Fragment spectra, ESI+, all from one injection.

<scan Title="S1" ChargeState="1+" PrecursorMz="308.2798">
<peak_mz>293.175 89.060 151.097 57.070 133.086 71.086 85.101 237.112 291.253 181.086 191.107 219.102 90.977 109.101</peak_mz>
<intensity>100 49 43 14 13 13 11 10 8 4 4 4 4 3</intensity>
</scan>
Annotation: Composition C16H38NO4+; not identified further. Class: Organooxygen compounds. (p = 0.98). RT = 5.2 min.
Peaks: m/z 57.070 C4H9+ | m/z 71.086 C5H11+ | m/z 85.101 C6H13+ | m/z 151.097 C6H15O4+ loss of C10H23N | m/z 291.253 C16H35O4+ loss of NH3

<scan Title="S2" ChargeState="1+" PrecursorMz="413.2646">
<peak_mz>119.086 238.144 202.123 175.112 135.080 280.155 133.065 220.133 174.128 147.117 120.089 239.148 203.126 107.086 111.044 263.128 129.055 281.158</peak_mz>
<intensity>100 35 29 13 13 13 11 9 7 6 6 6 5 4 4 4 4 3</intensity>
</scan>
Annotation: Tentative composition C21H37N2O6+. (p = 0.52). RT = 5.3 min.
Peaks: m/z 107.086 C8H11+ | m/z 111.044 C6H7O2+ | m/z 119.086 C9H11+ | m/z 133.065 C9H9O+ | m/z 135.080 C9H11O+ | m/z 147.117 C11H15+ | m/z 174.128 C12H16N+ | m/z 175.112 C12H15O+ | m/z 202.123 C13H16NO+ | m/z 220.133 C13H18NO2+ loss of C8H19NO4 | m/z 238.144 C13H20NO3+ loss of C8H17NO3 | m/z 280.155 C15H22NO4+ loss of C6H15NO2

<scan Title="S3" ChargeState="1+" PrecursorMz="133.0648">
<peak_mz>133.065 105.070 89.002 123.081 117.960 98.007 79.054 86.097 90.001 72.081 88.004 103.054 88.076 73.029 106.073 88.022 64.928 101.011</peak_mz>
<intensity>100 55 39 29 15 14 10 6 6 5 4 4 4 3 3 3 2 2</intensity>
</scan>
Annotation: Precursor loses CO to 105.070. By mass alone: 105.070 C8H9+, 103.054 C8H7+, 86.097 C5H12N+, 79.054 C6H7+, 72.081 C4H10N+. RT = 5.3 min

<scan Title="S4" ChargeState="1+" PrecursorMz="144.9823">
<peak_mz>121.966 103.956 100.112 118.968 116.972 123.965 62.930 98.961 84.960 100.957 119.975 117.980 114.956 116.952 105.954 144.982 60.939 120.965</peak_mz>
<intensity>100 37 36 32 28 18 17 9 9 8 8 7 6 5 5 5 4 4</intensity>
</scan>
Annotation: Reads as inorganic or metal-containing ion. (p = 0.80). RT = 5.3 min

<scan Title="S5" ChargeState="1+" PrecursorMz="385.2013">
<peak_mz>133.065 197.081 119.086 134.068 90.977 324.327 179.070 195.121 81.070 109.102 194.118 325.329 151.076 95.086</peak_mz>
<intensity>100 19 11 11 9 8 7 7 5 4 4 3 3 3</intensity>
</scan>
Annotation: C23H29O5+; most likely C23H28O5 as [M+H]+. No structure assigned. (p = 0.77). RT = 5.3 min.
Peaks: m/z 81.070 C6H9+ | m/z 109.102 C8H13+ | m/z 119.086 C9H11+ | m/z 133.065 C9H9O+ | m/z 179.070 C10H11O3+ | m/z 197.081 C10H13O4+ loss of C13H16O
Structure candidates for C23H28O5 [M+H]+, most likely first: 0.16 Cc1ccc(C2OC(CO)C3OC(c4ccc(C)c(C)c4)OCC3O2)cc1C | 0.04 1,7-bis(3,4-dimethylphenyl)hepta-1,6-diene-2,3,4,5,6-pentol, Cc1ccc(C=C(O)C(O)C(O)C(O)C(O)=Cc2ccc(C)c(C)c2)cc1C | 0.80 other

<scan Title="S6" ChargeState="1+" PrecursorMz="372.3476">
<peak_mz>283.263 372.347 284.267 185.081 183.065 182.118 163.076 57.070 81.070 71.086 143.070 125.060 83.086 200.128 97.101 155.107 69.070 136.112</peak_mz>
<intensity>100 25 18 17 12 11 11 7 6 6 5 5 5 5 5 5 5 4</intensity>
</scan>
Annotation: [M]+ of C22H46NO3; probably 2-hexadecanoyloxyethyl-(2-hydroxyethyl)-dimethylazanium, CCCCCCCCCCCCCCCC(=O)OCC[N+](C)(C)CCO or a near isomer. This scan alone may not settle the call. (p = 0.74). RT = 5.3 min.
Peaks: m/z 57.070 C4H9+ | m/z 69.070 C5H9+ | m/z 71.086 C5H11+ | m/z 81.070 C6H9+ | m/z 83.086 C6H11+ | m/z 97.101 C7H13+ | m/z 125.060 C7H9O2+ | m/z 136.112 C9H14N+ | m/z 143.070 C7H11O3+ | m/z 155.107 C9H15O2+ | m/z 283.263 C18H35O2+ loss of C4H11NO | m/z 372.347 precursor
Structure candidates for C22H46NO3 [M]+, most likely first: 0.74 2-hexadecanoyloxyethyl-(2-hydroxyethyl)-dimethylazanium, CCCCCCCCCCCCCCCC(=O)OCC[N+](C)(C)CCO | 0.26 other

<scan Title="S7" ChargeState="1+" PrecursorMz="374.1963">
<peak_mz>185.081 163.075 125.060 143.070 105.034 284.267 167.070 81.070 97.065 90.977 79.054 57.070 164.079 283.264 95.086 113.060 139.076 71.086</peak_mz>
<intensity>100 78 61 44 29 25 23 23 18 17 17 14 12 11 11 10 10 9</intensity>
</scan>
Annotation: Tentative composition C21H28NO5+. (p = 0.74). RT = 5.3 min.
Peaks: m/z 57.070 C4H9+ | m/z 71.086 C5H11+ | m/z 79.054 C6H7+ | m/z 81.070 C6H9+ | m/z 95.086 C7H11+ | m/z 97.065 C6H9O+ | m/z 105.034 C7H5O+ | m/z 113.060 C6H9O2+ | m/z 125.060 C7H9O2+ | m/z 139.076 C8H11O2+ | m/z 143.070 C7H11O3+ | m/z 163.075 C10H11O2+ | m/z 167.070 C9H11O3+ | m/z 185.081 C9H13O4+ loss of C12H15NO

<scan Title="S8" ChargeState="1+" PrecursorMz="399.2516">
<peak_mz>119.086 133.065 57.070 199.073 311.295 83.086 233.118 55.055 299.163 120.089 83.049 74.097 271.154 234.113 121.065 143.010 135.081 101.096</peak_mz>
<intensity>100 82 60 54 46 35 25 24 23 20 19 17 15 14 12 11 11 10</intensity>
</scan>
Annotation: [M+H]+ of C18H39O7P; best candidate, uncertain: Tri(butoxyethyl)phosphate, CCCCOCCOP(=O)(OCCOCCCC)OCCOCCCC. (p = 0.57). RT = 5.4 min.
Peaks: m/z 55.055 C4H7+ | m/z 57.070 C4H9+ | m/z 83.049 C5H7O+ | m/z 83.086 C6H11+ | m/z 101.096 C6H13O+ | m/z 119.086 C9H11+ | m/z 121.065 C8H9O+ | m/z 133.065 C9H9O+ | m/z 135.081 C9H11O+ | m/z 143.010 C2H8O5P+ | m/z 199.073 C6H16O5P+ | m/z 299.163 C12H28O6P+ loss of C6H12O
Structure candidates for C18H39O7P [M+H]+, most likely first: 0.57 Tri(butoxyethyl)phosphate, CCCCOCCOP(=O)(OCCOCCCC)OCCOCCCC | 0.43 other

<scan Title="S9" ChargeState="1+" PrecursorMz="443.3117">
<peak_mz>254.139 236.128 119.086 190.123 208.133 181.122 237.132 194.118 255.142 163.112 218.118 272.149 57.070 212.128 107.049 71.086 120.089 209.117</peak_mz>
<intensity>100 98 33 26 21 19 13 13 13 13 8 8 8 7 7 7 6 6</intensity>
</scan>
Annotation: Tentative formulas, best first: C23H43N2O6+ (score 0.57, explains 91%). Assuming C23H43N2O6+: fragment formulas: 272.149 C13H22NO5+, 254.139 C13H20NO4+, 236.128 C13H18NO3+, 218.118 C13H16NO2+, 212.128 C11H18NO3+, 209.117 C12H17O3+, 208.133 C12H18NO2+, 194.118 C11H16NO2+, 190.123 C12H16NO+, 181.122 C11H17O2+, 163.112 C11H15O+, 119.086 C9H11+, 107.049 C7H7O+, 71.086 C5H11+, 57.070 C4H9+. RT = 5.4 min

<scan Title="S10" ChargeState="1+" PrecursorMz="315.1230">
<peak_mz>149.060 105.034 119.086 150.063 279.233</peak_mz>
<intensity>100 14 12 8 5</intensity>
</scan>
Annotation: [M+H]+ of C18H18O5, probably Diethylene glycol dibenzoate, O=C(OCCOCCOC(=O)c1ccccc1)c1ccccc1. (p = 0.81). RT = 5.4 min.
Peaks: m/z 105.034 C7H5O+ benzoyl | m/z 119.086 C9H11+ loss of C9H8O5 | m/z 149.060 C9H9O2+ (*CCOC(=O)c1ccccc1)
Structure candidates for C18H18O5 [M+H]+, most likely first: 0.81 Diethylene glycol dibenzoate, O=C(OCCOCCOC(=O)c1ccccc1)c1ccccc1 | 0.19 other

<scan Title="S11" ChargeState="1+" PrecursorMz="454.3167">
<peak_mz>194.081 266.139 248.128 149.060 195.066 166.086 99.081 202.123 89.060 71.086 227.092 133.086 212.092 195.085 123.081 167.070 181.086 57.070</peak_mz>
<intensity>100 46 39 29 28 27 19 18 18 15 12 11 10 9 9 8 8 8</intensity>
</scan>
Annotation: Tentative formulas, best first: C25H44NO6+ (score 0.88, explains 96%). Assuming C25H44NO6+: fragments: 266.139 C14H20NO4+, 248.128 C14H18NO3+, 227.092 C11H15O5+, 212.092 C10H14NO4+, 202.123 C13H16NO+, 195.066 C10H11O4+, 194.081 C10H12NO3+, 181.086 C10H13O3+, 167.070 C9H11O3+, 166.086 C9H12NO2+, 149.060 C9H9O2+, 123.081 C8H11O+, 99.081 C6H11O+, 71.086 C5H11+, 57.070 C4H9+. RT = 5.4 min

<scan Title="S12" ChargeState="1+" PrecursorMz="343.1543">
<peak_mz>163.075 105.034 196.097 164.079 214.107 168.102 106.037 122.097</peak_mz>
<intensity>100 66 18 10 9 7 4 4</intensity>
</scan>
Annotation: [M+H]+ of C20H22O5; probably Di(propylene glycol) dibenzoate, CC(COCC(C)OC(=O)c1ccccc1)OC(=O)c1ccccc1 or a near isomer. Class: Benzene and substituted derivatives. (p = 0.90). RT = 5.4 min.
Peaks: m/z 105.034 C7H5O+ | m/z 163.075 C10H11O2+ loss of C10H12O3
Structure candidates for C20H22O5 [M+H]+, most likely first: 0.48 Di(propylene glycol) dibenzoate, CC(COCC(C)OC(=O)c1ccccc1)OC(=O)c1ccccc1 | 0.16 2-(2-benzoyloxypropoxy)propyl benzoate, CC(COC(=O)c1ccccc1)OCC(C)OC(=O)c1ccccc1 | 0.05 3-(3-benzoyloxypropoxy)propyl benzoate, O=C(OCCCOCCCOC(=O)c1ccccc1)c1ccccc1 | 0.05 2-(1-benzoyloxypropan-2-yloxy)propyl benzoate, CC(COC(=O)c1ccccc1)OC(C)COC(=O)c1ccccc1 | 0.26 other

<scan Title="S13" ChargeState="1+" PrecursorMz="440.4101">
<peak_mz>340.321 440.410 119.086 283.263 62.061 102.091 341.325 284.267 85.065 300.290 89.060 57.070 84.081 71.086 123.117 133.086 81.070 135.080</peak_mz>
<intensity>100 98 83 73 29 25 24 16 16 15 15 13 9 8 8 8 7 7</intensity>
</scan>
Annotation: C27H54NO3+; most likely C27H53NO3 as [M+H]+. No structure assigned. (p = 0.85). RT = 5.4 min.
Peaks: m/z 57.070 C4H9+ | m/z 62.061 C2H8NO+ | m/z 71.086 C5H11+ | m/z 81.070 C6H9+ | m/z 84.081 C5H10N+ | m/z 85.065 C5H9O+ | m/z 102.091 C5H12NO+ | m/z 119.086 C9H11+ | m/z 123.117 C9H15+ | m/z 135.080 C9H11O+ | m/z 283.263 C18H35O2+ loss of C9H19NO | m/z 300.290 C18H38NO2+ loss of C9H16O | m/z 340.321 C21H42NO2+ loss of C6H12O | m/z 440.410 precursor

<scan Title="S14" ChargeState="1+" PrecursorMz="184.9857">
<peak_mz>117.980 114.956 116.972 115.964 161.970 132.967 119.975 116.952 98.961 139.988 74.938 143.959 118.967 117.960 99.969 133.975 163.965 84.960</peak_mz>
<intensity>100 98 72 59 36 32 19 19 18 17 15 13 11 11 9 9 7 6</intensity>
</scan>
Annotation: Reads as inorganic or metal-containing ion. (p = 0.80). RT = 5.5 min

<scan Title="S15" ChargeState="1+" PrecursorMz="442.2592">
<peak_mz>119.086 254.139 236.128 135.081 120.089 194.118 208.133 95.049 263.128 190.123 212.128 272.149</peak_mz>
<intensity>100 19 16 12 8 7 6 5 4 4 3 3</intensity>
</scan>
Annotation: Tentative formulas, best first: C26H36NO5+ (score 0.87, explains 91%). Assuming C26H36NO5+: main product ions: 263.128 C15H19O4+, 254.139 C13H20NO4+, 236.128 C13H18NO3+, 208.133 C12H18NO2+, 194.118 C11H16NO2+, 135.081 C9H11O+, 119.086 C9H11+, 95.049 C6H7O+. RT = 5.5 min

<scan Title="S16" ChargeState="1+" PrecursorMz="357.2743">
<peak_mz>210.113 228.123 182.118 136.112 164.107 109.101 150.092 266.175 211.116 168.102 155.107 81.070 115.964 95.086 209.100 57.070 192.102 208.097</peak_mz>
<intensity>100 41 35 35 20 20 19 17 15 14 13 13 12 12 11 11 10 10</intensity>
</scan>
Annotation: C19H37N2O4+; most likely C19H33NO4 as [M+NH4]+. No structure assigned. (p = 0.95). RT = 5.5 min.
Peaks: m/z 57.070 C4H9+ | m/z 81.070 C6H9+ | m/z 95.086 C7H11+ | m/z 109.101 C8H13+ | m/z 136.112 C9H14N+ | m/z 150.092 C9H12NO+ | m/z 155.107 C9H15O2+ | m/z 164.107 C10H14NO+ loss of C9H23NO3 | m/z 168.102 C9H14NO2+ loss of C10H23NO2 | m/z 182.118 C10H16NO2+ loss of C9H21NO2 | m/z 192.102 C11H14NO2+ loss of C8H23NO2 | m/z 228.123 C11H18NO4+ loss of C8H19N

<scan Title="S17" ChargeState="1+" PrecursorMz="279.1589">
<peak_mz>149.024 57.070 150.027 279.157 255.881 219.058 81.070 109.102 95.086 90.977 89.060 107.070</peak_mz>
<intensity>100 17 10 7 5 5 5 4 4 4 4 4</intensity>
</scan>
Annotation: Tentatively Dibutyl phthalate, CCCCOC(=O)c1ccccc1C(=O)OCCCC or a related isomer (C16H22O4, [M+H]+). Class: Benzene and substituted derivatives. (p = 0.64). RT = 5.5 min.
Peaks: m/z 57.070 C4H9+ | m/z 81.070 C6H9+ loss of C10H14O4 | m/z 95.086 C7H11+ loss of C9H12O4 | m/z 109.102 C8H13+ loss of C8H10O4 | m/z 149.024 C8H5O3+ loss of C8H18O | m/z 279.157 precursor
Structure candidates for C16H22O4 [M+H]+, most likely first: 0.64 Dibutyl phthalate, CCCCOC(=O)c1ccccc1C(=O)OCCCC | 0.08 Diisobutyl phthalate, CC(C)COC(=O)c1ccccc1C(=O)OCC(C)C | 0.28 other

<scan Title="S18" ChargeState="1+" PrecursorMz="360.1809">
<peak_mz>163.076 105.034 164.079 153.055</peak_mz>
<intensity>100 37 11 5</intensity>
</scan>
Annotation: [M+NH4]+ of C20H22O5; best candidate, uncertain: Di(propylene glycol) dibenzoate, CC(COCC(C)OC(=O)c1ccccc1)OC(=O)c1ccccc1. Class: Benzene and substituted derivatives. (p = 0.63). RT = 5.5 min.
Peaks: m/z 105.034 C7H5O+ | m/z 153.055 C8H9O3+ | m/z 163.076 C10H11O2+ loss of C10H15NO3
Structure candidates for C20H22O5 [M+NH4]+, most likely first: 0.63 Di(propylene glycol) dibenzoate, CC(COCC(C)OC(=O)c1ccccc1)OC(=O)c1ccccc1 | 0.14 2-(2-benzoyloxypropoxy)propyl benzoate, CC(COC(=O)c1ccccc1)OCC(C)OC(=O)c1ccccc1 | 0.06 2-(1-benzoyloxypropan-2-yloxy)propyl benzoate, CC(COC(=O)c1ccccc1)OC(C)COC(=O)c1ccccc1 | 0.04 3-(3-benzoyloxypropoxy)propyl benzoate, O=C(OCCCOCCCOC(=O)c1ccccc1)c1ccccc1 | 0.13 other

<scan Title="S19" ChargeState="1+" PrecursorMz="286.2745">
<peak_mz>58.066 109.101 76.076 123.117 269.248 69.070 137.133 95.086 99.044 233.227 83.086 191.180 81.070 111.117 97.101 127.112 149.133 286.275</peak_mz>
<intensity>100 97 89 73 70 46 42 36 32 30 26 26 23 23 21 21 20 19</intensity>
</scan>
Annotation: Tentatively Pentadecanoyl Ethanolamide, CCCCCCCCCCCCCCC(=O)NCCO or a related isomer (C17H35NO2, [M+H]+). (p = 0.51). RT = 5.5 min.
Peaks: m/z 58.066 C3H8N+ | m/z 69.070 C5H9+ | m/z 76.076 C3H10NO+ | m/z 81.070 C6H9+ | m/z 83.086 C6H11+ | m/z 95.086 C7H11+ loss of C10H25NO2 | m/z 97.101 C7H13+ loss of C10H23NO2 | m/z 99.044 C5H7O2+ loss of C12H29N | m/z 109.101 C8H13+ loss of C9H23NO2 | m/z 111.117 C8H15+ loss of C9H21NO2 | m/z 123.117 C9H15+ loss of C8H21NO2 | m/z 127.112 C8H15O+ loss of C9H21NO | m/z 137.133 C10H17+ loss of C7H19NO2 | m/z 149.133 C11H17+ loss of C6H19NO2 | m/z 191.180 C14H23+ loss of C3H13NO2 | m/z 233.227 C17H29+ loss of 2 H2O + NH3 | m/z 269.248 C17H33O2+ loss of NH3 | m/z 286.275 precursor

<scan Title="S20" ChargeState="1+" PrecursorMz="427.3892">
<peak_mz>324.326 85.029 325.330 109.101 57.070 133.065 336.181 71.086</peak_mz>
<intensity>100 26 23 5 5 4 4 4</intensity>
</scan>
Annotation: [M+H]+ of C25H50N2O3; probably carboxymethyl-dimethyl-[3-(octadecanoylamino)propyl]azanium, CCCCCCCCCCCCCCCCCC(=O)NCCC[N+](C)(C)CC(=O)[O-] or a near isomer. Class: Carboxylic acids and derivatives. (p = 0.78). RT = 5.5 min.
Peaks: m/z 57.070 C4H9+ | m/z 85.029 C4H5O2+ | m/z 109.101 C8H13+ | m/z 133.065 C9H9O+ | m/z 324.326 C21H42NO+ loss of C4H9NO2
Structure candidates for C25H50N2O3 [M+H]+, most likely first: 0.78 carboxymethyl-dimethyl-[3-(octadecanoylamino)propyl]azanium, CCCCCCCCCCCCCCCCCC(=O)NCCC[N+](C)(C)CC(=O)[O-] | 0.22 other

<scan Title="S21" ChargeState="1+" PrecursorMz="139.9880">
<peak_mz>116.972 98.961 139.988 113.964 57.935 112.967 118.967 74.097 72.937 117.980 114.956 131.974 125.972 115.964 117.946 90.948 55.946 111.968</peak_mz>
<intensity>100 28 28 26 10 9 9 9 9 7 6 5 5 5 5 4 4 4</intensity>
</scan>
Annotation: Reads as inorganic or metal-containing ion. (p = 0.80). RT = 5.5 min

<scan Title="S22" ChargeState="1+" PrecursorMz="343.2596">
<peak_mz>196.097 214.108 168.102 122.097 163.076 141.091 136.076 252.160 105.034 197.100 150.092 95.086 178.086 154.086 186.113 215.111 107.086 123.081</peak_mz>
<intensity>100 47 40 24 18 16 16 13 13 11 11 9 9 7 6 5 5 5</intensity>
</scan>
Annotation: C18H35N2O4+; most likely C18H31NO4 as [M+NH4]+. No structure assigned. (p = 0.99). RT = 5.5 min.
Peaks: m/z 95.086 C7H11+ | m/z 105.034 C7H5O+ | m/z 107.086 C8H11+ | m/z 122.097 C8H12N+ | m/z 123.081 C8H11O+ | m/z 136.076 C8H10NO+ | m/z 141.091 C8H13O2+ | m/z 150.092 C9H12NO+ loss of C9H23NO3 | m/z 154.086 C8H12NO2+ loss of C10H23NO2 | m/z 163.076 C10H11O2+ loss of C8H24N2O2 | m/z 168.102 C9H14NO2+ loss of C9H21NO2 | m/z 178.086 C10H12NO2+ loss of C8H23NO2 | m/z 186.113 C9H16NO3+ loss of C9H19NO | m/z 214.108 C10H16NO4+ loss of C8H19N

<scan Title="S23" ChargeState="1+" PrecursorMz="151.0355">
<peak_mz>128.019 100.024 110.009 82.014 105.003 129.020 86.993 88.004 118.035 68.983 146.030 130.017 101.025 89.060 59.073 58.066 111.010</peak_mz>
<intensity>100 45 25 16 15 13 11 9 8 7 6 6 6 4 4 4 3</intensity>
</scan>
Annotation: Reads as magnesium adduct ion (MgC5H7N2O2+). (p = 0.79). RT = 5.5 min

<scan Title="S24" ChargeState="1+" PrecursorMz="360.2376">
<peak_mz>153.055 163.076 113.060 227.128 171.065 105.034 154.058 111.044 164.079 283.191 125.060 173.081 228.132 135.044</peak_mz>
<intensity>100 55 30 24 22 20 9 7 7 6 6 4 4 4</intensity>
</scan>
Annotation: C18H34NO6+; most likely C18H30O6 as [M+NH4]+. No structure assigned. (p = 0.79). RT = 5.5 min.
Peaks: m/z 105.034 C7H5O+ | m/z 111.044 C6H7O2+ | m/z 113.060 C6H9O2+ | m/z 125.060 C7H9O2+ | m/z 153.055 C8H9O3+ | m/z 163.076 C10H11O2+ loss of C8H23NO4 | m/z 171.065 C8H11O4+ loss of C10H23NO2 | m/z 173.081 C8H13O4+ loss of C10H21NO2 | m/z 227.128 C12H19O4+ loss of C6H15NO2 | m/z 283.191 C16H27O4+ loss of C2H7NO2

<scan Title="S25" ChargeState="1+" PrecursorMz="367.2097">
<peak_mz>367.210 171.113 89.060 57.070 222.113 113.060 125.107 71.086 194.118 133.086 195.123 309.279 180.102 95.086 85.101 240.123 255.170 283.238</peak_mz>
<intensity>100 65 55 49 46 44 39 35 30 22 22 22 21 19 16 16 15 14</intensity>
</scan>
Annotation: Tentative composition C18H32NaO6+. The call may need more than this one scan. (p = 0.67). RT = 5.6 min.
Peaks: m/z 57.070 C4H9+ | m/z 71.086 C5H11+ | m/z 85.101 C6H13+ | m/z 89.060 C4H9O2+ | m/z 95.086 C7H11+ | m/z 113.060 C6H9O2+ | m/z 133.086 C6H13O3+ | m/z 195.123 C8H19O5+ loss of C10H13NaO | m/z 367.210 precursor

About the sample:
Organism or sample type: Mus musculus
Instrument: Q Exactive
This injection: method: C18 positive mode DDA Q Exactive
Project: Maternal Infant Mouse Antibiotics
